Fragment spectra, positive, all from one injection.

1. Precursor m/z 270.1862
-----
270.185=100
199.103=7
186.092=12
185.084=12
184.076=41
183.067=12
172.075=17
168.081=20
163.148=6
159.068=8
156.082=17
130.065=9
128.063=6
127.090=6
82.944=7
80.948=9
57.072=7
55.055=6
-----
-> Fragments with one fitting formula: 163.148 C12H19+, 130.065 C9H8N+. Often a marker: 130.065 (indole methylene); isomers are possible. Retention 15.4 min.

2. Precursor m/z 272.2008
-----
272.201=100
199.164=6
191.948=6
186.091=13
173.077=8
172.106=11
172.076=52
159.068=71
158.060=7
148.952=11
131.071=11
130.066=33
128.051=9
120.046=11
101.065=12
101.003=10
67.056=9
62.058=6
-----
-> [M+H]+ of C18H25NO; probably 2-Nonylquinolin-4(1h)-One, CCCCCCCCCc1cc(=O)c2ccccc2[nH]1 or a near isomer. This scan alone may not settle the call. Confidence 0.70. Retention 15.4 min.
Annotated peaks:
130.066 = C9H8N+ loss of C9H18O
158.060 = C10H8NO+ loss of C8H18
159.068 = C10H9NO+•
172.076 = C11H10NO+ loss of C7H16
186.091 = C12H12NO+ loss of C6H14
272.201 = C18H26NO+ (precursor)
Possible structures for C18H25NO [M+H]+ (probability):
0.38 2-Nonylquinolin-4(1h)-One, CCCCCCCCCc1cc(=O)c2ccccc2[nH]1
0.62 not listed

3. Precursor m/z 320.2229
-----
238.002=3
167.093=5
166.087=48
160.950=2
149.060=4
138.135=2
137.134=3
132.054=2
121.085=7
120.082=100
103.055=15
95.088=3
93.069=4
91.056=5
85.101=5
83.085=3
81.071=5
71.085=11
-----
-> C19H30NO3+; most likely C19H29NO3 as [M+H]+. No structure assigned. This scan alone may not settle the call. Confidence 0.84. Retention 15.4 min.
Annotated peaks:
71.085 = C5H11+
85.101 = C6H13+
103.055 = C8H7+
120.082 = C8H10N+
149.060 = C9H9O2+ loss of C10H21NO
166.087 = C9H12NO2+ loss of C10H18O
Possible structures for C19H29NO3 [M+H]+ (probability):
0.30 Phe-C10:0, CCCCCCCCCC(=O)NC(Cc1ccccc1)C(=O)O
0.70 not listed

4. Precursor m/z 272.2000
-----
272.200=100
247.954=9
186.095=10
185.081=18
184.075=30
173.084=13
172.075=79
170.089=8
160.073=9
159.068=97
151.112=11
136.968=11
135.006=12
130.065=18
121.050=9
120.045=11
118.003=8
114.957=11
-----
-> Fragments with one fitting formula: 151.112 C10H15O+, 130.065 C9H8N+. Often a marker: 130.065 (indole methylene); isomers are possible. Retention 15.4 min.

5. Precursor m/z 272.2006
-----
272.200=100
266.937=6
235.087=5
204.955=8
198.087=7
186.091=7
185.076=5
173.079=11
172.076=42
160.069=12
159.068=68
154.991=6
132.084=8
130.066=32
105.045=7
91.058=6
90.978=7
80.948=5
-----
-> [M+H]+ of C18H25NO; probably 2-Nonylquinolin-4(1h)-One, CCCCCCCCCc1cc(=O)c2ccccc2[nH]1 or a near isomer. This scan alone may not settle the call. Confidence 0.70. Retention 15.5 min.
Annotated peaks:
130.066 = C9H8N+ loss of C9H18O
159.068 = C10H9NO+•
172.076 = C11H10NO+ loss of C7H16
186.091 = C12H12NO+ loss of C6H14
272.200 = C18H26NO+ (precursor)
Possible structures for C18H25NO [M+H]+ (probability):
0.38 2-Nonylquinolin-4(1h)-One, CCCCCCCCCc1cc(=O)c2ccccc2[nH]1
0.62 not listed

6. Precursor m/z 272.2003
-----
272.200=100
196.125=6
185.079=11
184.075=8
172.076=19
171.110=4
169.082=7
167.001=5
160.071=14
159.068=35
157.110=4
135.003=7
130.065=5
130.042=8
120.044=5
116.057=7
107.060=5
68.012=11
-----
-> [M+H]+ of C18H25NO; probably 2-Nonylquinolin-4(1h)-One, CCCCCCCCCc1cc(=O)c2ccccc2[nH]1 or a near isomer. Retention 15.5 min.

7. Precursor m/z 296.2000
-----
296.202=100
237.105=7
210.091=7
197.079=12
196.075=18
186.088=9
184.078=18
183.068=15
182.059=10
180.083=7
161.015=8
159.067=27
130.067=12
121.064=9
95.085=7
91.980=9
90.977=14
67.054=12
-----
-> Tentative composition C20H26NO+. Retention 15.5 min.

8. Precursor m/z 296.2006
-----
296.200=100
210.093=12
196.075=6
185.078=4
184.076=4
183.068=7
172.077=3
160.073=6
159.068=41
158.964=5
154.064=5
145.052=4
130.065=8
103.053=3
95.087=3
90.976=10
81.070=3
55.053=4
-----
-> Tentative composition C20H26NO+. Confidence 0.84. Retention 15.5 min.
Annotated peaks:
55.053 = C4H7+
81.070 = C6H9+
130.065 = C9H8N+ loss of C11H18O
145.052 = C9H7NO+•
154.064 = C11H8N+ loss of C9H18O
159.068 = C10H9NO+•
183.068 = C12H9NO+•
184.076 = C12H10NO+ loss of C8H16
296.200 = C20H26NO+ (precursor)

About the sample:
Organism: Pseudomonas aeruginosa
Mass spectrometer: timsTOF Pro
Method: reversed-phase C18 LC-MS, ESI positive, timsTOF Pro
Material: bacterial cell pellet
Strain: isolate ESP088
Medium: LB medium
Time: grown to OD600 about 2
Extract: methanol
Dataset: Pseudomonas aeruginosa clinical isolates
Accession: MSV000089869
